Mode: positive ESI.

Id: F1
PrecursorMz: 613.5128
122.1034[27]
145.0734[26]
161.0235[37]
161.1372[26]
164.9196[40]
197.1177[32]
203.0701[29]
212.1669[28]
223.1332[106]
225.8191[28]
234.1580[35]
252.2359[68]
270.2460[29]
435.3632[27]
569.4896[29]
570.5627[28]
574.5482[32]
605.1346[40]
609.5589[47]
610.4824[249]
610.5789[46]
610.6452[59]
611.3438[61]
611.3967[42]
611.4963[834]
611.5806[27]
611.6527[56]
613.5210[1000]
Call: Ion formula probably C38H70NaO4+. This scan alone may not settle the call. Retention time: 14.2 min.

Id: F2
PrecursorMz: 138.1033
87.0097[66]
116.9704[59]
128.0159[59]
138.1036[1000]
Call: Ion formula probably C7H12N3+. Retention time: 14.6 min.

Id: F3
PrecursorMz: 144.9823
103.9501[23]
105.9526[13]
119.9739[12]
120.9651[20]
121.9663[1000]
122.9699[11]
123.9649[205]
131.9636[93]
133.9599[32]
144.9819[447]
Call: Likely inorganic or metal-containing ion. Retention time: 14.6 min.

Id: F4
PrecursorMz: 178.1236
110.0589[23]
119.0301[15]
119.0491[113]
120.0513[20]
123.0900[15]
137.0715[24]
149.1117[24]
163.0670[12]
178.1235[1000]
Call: Ion formula probably C11H16NO+. Retention time: 14.6 min.

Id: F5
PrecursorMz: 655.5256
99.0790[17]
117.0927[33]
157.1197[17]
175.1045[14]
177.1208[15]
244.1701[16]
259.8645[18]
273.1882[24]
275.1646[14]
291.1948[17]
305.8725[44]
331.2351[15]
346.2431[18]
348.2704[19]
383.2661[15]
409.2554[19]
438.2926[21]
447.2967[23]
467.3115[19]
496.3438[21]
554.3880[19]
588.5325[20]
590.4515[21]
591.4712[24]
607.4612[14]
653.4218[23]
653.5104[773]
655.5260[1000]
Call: Ion formula probably C40H72NaO5+. This scan alone may not settle the call. Retention time: 14.3 min.

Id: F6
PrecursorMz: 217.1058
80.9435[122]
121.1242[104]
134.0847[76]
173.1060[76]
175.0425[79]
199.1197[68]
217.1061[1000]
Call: Likely inorganic or metal-containing ion. This scan alone may not settle the call. Retention time: 14.2 min.

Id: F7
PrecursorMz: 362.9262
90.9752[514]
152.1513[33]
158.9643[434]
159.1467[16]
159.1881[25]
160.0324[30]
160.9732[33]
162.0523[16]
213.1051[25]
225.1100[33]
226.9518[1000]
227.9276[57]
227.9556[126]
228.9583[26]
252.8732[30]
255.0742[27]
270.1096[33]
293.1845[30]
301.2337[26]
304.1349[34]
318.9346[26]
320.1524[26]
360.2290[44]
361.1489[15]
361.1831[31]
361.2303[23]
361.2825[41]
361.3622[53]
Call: Likely inorganic or metal-containing ion. Retention time: 14.6 min.

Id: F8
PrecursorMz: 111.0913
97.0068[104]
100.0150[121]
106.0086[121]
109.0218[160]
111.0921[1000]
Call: Ion formula probably C6H11N2+. This scan alone may not settle the call. Retention time: 14.5 min.

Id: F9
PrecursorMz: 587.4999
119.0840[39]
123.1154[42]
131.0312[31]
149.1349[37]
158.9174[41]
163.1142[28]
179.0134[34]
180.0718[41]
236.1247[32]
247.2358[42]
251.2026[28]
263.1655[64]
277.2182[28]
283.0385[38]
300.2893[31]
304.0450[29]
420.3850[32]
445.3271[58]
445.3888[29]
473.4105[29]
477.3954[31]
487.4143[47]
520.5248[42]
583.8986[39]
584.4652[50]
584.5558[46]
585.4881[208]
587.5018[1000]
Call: Ion formula probably C38H67O4+. This scan alone may not settle the call. Retention time: 14.3 min.

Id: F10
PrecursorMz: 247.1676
95.0611[17]
106.0871[15]
110.0946[16]
123.0904[16]
124.0864[1000] "C6H10N3+"
125.0885[111]
148.0873[45] "C8H10N3+"
163.9017[16]
165.1145[105] "C8H13N4+"
166.1168[21]
189.1035[15]
190.1162[11]
190.9955[11]
204.1492[18]
204.9830[13]
206.1394[55] "C10H16N5+"
206.1760[11]
207.1339[14]
230.1445[22]
247.1680[241] "C12H19N6+ precursor"
Call: Ion formula probably C12H19N6+. Retention time: 14.6 min.

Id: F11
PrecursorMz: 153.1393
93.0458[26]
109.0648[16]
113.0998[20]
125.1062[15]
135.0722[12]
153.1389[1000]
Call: Ion formula probably C9H17N2+. Retention time: 14.6 min.

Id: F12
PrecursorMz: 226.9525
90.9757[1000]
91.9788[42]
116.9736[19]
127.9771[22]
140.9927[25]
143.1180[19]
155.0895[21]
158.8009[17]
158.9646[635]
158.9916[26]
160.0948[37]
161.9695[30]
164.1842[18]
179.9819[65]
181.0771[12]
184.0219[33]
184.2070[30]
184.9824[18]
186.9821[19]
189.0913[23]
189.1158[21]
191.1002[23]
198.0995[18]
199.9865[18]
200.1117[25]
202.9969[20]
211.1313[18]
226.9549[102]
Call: Likely inorganic or metal-containing ion. Retention time: 14.6 min.

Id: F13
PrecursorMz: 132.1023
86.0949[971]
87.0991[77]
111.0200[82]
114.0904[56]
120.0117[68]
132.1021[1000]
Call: Ion formula probably C6H14NO2+. This scan alone may not settle the call. Retention time: 14.4 min.

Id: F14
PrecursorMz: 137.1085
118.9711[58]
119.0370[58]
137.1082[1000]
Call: Ion formula probably C8H13N2+. This scan alone may not settle the call. Retention time: 14.4 min.

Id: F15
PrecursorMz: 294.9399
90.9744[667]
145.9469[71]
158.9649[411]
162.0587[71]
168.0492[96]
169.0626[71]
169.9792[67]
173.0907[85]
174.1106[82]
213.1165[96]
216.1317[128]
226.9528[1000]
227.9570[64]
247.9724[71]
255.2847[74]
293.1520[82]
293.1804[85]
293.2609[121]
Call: Likely inorganic or metal-containing ion. Retention time: 14.6 min.

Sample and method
Sample origin: Mus musculus
Acquired on: maXis
Method: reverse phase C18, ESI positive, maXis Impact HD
Antibiotics: none
Treatment: high-fat diet
Health: NASH, obese, no IgM
Time: 11 months
Material: feces
Extract: ethanol-water (9:1)
Strain: C57Bl/6
Title: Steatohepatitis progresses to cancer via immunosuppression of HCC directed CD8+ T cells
